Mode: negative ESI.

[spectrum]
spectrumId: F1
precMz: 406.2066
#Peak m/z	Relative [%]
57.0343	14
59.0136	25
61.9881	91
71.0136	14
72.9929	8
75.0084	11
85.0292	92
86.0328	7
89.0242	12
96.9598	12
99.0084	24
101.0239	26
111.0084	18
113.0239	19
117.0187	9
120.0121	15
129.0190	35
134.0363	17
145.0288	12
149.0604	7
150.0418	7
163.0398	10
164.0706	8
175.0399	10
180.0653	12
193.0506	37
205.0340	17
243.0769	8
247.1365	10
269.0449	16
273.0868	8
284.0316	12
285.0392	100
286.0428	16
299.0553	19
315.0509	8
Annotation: By mass alone: 129.0190 C5H5O4-, 117.0187 C4H5O4-, 113.0239 C5H5O3-, 111.0084 C5H3O3-, 101.0239 C4H5O3-, 99.0084 C4H3O3-, 89.0242 C3H5O3-, 85.0292 C4H5O2-, 75.0084 C2H3O3-, 72.9929 C2HO3-, 71.0136 C3H3O2-, 59.0136 C2H3O2-, 57.0343 C3H5O-. Retention time: 203 s. Collision energy 30.

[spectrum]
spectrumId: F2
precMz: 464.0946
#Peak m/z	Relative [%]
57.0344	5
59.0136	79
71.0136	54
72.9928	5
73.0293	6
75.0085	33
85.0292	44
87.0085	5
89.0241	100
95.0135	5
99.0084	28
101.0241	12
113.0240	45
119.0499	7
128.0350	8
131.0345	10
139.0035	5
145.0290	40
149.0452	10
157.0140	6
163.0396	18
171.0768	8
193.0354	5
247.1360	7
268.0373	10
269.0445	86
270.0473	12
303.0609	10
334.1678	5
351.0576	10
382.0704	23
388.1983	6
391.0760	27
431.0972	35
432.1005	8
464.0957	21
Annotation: By mass alone: 171.0768 C7H11N2O3-, 157.0140 C6H5O5-, 149.0452 C5H9O5-, 131.0345 C5H7O4-, 128.0350 C5H6NO3-, 113.0240 C5H5O3-, 101.0241 C4H5O3-, 99.0084 C4H3O3-, 95.0135 C5H3O2-, 89.0241 C3H5O3-, 87.0085 C3H3O3-, 85.0292 C4H5O2-, 75.0085 C2H3O3-, 73.0293 C3H5O2-, 71.0136 C3H3O2-, 59.0136 C2H3O2-. The spectrum may be mixed. Retention time: 203 s. Collision energy 30.

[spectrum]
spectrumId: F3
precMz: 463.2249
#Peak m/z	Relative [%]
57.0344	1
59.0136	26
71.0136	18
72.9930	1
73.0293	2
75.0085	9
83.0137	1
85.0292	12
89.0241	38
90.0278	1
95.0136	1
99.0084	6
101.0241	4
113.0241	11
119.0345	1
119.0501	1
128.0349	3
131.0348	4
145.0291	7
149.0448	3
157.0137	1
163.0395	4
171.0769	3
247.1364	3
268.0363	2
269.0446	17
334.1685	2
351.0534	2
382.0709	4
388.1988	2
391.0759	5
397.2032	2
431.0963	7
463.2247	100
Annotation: Reads as multiply charged ion. Another ion of the same compound would help confirm this. Confidence 0.90. Retention time: 203 s. Collision energy 30.

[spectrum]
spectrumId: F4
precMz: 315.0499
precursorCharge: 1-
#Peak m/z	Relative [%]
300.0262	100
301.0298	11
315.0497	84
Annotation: Likely Isorhamnetin, COc1cc(-c2oc3cc(O)cc(O)c3c(=O)c2O)ccc1O or a close isomer (C16H12O7, [M-H]-). Class: Flavonoids. Confidence 0.80. Retention time: 204 s. Collision energy 30.
Possible structures for C16H12O7 [M-H]- (probability): Isorhamnetin, COc1cc(-c2oc3cc(O)cc(O)c3c(=O)c2O)ccc1O 0.29 | Tamarixetin, COc1ccc(-c2oc3cc(O)cc(O)c3c(=O)c2O)cc1O 0.14 | 3-O-methylquercetin, COc1c(-c2ccc(O)c(O)c2)oc2cc(O)cc(O)c2c1=O 0.03 | other 0.54
Fragment ions: 300.0262 C15H8O7-• | 315.0497 precursor

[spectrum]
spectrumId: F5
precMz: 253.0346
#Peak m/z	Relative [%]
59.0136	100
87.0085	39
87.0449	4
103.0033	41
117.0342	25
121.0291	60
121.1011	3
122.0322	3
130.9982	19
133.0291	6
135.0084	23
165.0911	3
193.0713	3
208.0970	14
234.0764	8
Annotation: Tentatively Benzoyl meso-tartaric acid, O=C(OC(C(=O)O)C(O)C(=O)O)c1ccccc1 (C11H10O7, [M-H]-). Class: Benzene and substituted derivatives. Confidence 0.64. The spectrum may be mixed. Retention time: 205 s. Collision energy 30.
Possible structures for C11H10O7 [M-H]- (probability): Benzoyl meso-tartaric acid, O=C(OC(C(=O)O)C(O)C(=O)O)c1ccccc1 0.64 | 4-benzoyloxy-2,3-dihydroxy-4-oxobutanoic acid, O=C(OC(=O)C(O)C(O)C(=O)O)c1ccccc1 0.08 | other 0.28
Fragment ions: 59.0136 C2H3O2- | 87.0085 C3H3O3- | 103.0033 C3H3O4- | 117.0342 C8H5O- | 121.0291 C7H5O2- | 130.9982 C4H3O5- | 133.0291 C8H5O2-

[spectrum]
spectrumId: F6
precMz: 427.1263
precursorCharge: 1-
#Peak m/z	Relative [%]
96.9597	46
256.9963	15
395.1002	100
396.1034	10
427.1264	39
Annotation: Best ion formula, uncertain: C16H27O11S-. Another ion of the same compound would help confirm this. Confidence 0.70. Retention time: 205 s. Collision energy 30.
Fragment ions: 96.9597 HO4S- | 256.9963 C6H9O9S- | 395.1002 C15H23O10S- | 427.1264 precursor

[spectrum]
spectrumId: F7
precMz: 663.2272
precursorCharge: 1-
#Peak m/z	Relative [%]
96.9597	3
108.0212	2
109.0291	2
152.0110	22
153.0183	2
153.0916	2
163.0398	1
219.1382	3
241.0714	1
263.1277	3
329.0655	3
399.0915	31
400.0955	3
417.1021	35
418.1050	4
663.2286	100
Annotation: Likely formula C32H40O15 ([M-H]-, ion C32H39O15-). Confidence 0.81. Retention time: 205 s. Collision energy 30.
Fragment ions: 109.0291 C6H5O2- | 152.0110 C7H4O4-• | 153.0183 C7H5O4- | 153.0916 C9H13O2- | 219.1382 C14H19O2- | 241.0714 C11H13O6- | 263.1277 C15H19O4- | 329.0655 C17H13O7- | 399.0915 C17H19O11- | 417.1021 C17H21O12- | 663.2286 precursor

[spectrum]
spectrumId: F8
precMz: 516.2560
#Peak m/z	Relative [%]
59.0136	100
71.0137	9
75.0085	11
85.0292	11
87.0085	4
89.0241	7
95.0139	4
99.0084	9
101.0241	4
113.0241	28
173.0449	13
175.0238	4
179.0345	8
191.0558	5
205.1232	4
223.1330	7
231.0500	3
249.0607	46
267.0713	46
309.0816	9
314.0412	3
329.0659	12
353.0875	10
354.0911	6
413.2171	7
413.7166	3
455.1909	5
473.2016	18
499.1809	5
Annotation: Reads as multiply charged ion. Another ion of the same compound would help confirm this. Confidence 0.90. Retention time: 205 s. Collision energy 30.

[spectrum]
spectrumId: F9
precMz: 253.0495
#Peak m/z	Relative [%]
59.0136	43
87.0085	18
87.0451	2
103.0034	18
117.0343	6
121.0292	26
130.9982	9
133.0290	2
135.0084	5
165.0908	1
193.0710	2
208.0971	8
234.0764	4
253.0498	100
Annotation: Composition C15H9O4-; not identified further. Class: Flavonoids. Confidence 1.00. The spectrum may be mixed. Retention time: 206 s. Collision energy 30.
Fragment ions: 87.0085 C3H3O3- | 103.0034 C3H3O4- | 117.0343 C8H5O- | 121.0292 C7H5O2- | 253.0498 precursor

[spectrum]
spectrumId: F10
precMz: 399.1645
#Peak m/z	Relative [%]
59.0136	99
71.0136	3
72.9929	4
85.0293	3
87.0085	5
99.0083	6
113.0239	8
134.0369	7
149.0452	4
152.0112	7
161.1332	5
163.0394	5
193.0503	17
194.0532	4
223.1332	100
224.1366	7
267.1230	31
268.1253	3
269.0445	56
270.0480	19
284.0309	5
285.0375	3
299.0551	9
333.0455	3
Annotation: Best ion formula, uncertain: C19H27O9-. Confidence 0.59. Retention time: 206 s. Collision energy 30.
Fragment ions: 59.0136 C2H3O2- | 72.9929 C2HO3- | 87.0085 C3H3O3- | 99.0083 C4H3O3- | 113.0239 C5H5O3- | 149.0452 C5H9O5- | 161.1332 C12H17- | 163.0394 C9H7O3- | 193.0503 C10H9O4- | 223.1332 C13H19O3- | 267.1230 C14H19O5-

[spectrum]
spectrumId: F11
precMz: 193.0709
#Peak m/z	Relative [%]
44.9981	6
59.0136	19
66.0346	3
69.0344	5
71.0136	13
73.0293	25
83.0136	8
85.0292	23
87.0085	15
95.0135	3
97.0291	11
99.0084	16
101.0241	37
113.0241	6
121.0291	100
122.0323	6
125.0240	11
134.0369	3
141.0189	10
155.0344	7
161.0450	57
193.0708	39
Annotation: Likely Quebrachitol, COC1C(O)C(O)C(O)C(O)C1O or a close isomer (C7H14O6, [M-H]-). Confidence 0.78. The spectrum may be mixed. Retention time: 207 s. Collision energy 30.
Possible structures for C7H14O6 [M-H]- (probability): Quebrachitol, COC1C(O)C(O)C(O)C(O)C1O 0.32 | other 0.68
Fragment ions: 44.9981 CHO2- | 59.0136 C2H3O2- | 69.0344 C4H5O- | 71.0136 C3H3O2- | 73.0293 C3H5O2- | 83.0136 C4H3O2- | 85.0292 C4H5O2- | 87.0085 C3H3O3- | 97.0291 C5H5O2- | 99.0084 C4H3O3- | 101.0241 C4H5O3- | 113.0241 C5H5O3- | 121.0291 C7H5O2- | 125.0240 C6H5O3- | 141.0189 C6H5O4- | 161.0450 C6H9O5- | 193.0708 precursor

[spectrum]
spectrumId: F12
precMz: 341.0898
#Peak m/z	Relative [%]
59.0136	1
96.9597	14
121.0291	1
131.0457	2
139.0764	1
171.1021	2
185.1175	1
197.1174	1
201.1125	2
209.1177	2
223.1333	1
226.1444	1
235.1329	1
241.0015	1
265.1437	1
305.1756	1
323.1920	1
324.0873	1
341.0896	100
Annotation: Likely formula C12H22O9S ([M-H]-, ion C12H21O9S-). Confidence 0.85. Retention time: 207 s. Collision energy 30.
Fragment ions: 59.0136 C2H3O2- | 96.9597 HO4S- | 121.0291 C7H5O2- | 139.0764 C8H11O2- | 171.1021 C9H15O3- | 185.1175 C10H17O3- | 197.1174 C11H17O3- | 201.1125 C10H17O4- | 241.0015 C6H9O8S- | 341.0896 precursor

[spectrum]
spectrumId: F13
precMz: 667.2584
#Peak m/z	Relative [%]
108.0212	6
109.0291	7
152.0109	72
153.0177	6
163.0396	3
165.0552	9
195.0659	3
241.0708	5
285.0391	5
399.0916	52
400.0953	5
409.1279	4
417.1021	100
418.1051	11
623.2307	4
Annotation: Best ion formula, uncertain: C32H43O15-. Confidence 0.65. The spectrum may be mixed. Retention time: 208 s. Collision energy 30.
Fragment ions: 109.0291 C6H5O2- | 152.0109 C7H4O4-• | 165.0552 C9H9O3- | 241.0708 C11H13O6- | 285.0391 C15H9O6- | 399.0916 C17H19O11- | 417.1021 C17H21O12- | 623.2307 C30H39O14-

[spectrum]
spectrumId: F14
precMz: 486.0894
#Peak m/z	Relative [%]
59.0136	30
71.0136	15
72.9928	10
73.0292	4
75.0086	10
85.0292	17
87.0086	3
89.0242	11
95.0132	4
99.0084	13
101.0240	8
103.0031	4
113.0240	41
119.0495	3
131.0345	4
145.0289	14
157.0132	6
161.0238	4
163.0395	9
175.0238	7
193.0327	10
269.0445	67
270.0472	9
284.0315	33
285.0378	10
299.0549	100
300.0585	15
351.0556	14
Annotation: By mass alone: 113.0240 C5H5O3-, 101.0240 C4H5O3-, 99.0084 C4H3O3-, 89.0242 C3H5O3-, 85.0292 C4H5O2-, 75.0086 C2H3O3-, 72.9928 C2HO3-, 71.0136 C3H3O2-, 59.0136 C2H3O2-. The spectrum may be mixed. Retention time: 208 s. Collision energy 30.

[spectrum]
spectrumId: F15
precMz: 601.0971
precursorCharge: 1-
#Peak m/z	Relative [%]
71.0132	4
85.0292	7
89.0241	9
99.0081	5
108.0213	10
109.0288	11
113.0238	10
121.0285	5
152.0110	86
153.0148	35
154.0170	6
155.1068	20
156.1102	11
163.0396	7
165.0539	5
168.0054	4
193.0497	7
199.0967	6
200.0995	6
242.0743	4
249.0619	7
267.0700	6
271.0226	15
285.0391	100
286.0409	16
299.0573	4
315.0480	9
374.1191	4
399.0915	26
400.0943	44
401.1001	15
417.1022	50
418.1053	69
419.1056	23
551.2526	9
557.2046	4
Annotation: By mass alone: 155.1068 C9H15O2-, 113.0238 C5H5O3-, 109.0288 C6H5O2-, 99.0081 C4H3O3-, 89.0241 C3H5O3-, 85.0292 C4H5O2-. Retention time: 208 s. Collision energy 30.

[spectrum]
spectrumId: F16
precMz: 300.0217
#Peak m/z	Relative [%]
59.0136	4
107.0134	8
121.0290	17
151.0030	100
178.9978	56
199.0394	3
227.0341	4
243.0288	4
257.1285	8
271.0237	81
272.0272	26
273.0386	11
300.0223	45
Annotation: Likely formula C15H8O7 ([M-H]-, ion C15H7O7-). The selected precursor is its M+1 isotope peak. Confidence 0.90. Retention time: 208 s. Collision energy 30.

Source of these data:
Organism or sample type: Medicago sativa (alfalfa silage)
MS platform: Thermo Orbitrap Exploris 120
Preparation in this study: Freeze-dried silage extracted with methanol:acetonitrile:water (2:2:1) with internal standards, sonicated. Kinetex C18 UPLC, Orbitrap Exploris 120, positive and negative ESI, data-dependent MS/MS.
Sample metadata: material: alfalfa silage; treatment: Lactiplantibacillus plantarum BX62 inoculation; method: negative mode; factor: BX62 inoculation; chromatography: Reversed phase; Phenomenex Kinetex HILIC (50 x 2.1 mm, 2.6 μm)
Title: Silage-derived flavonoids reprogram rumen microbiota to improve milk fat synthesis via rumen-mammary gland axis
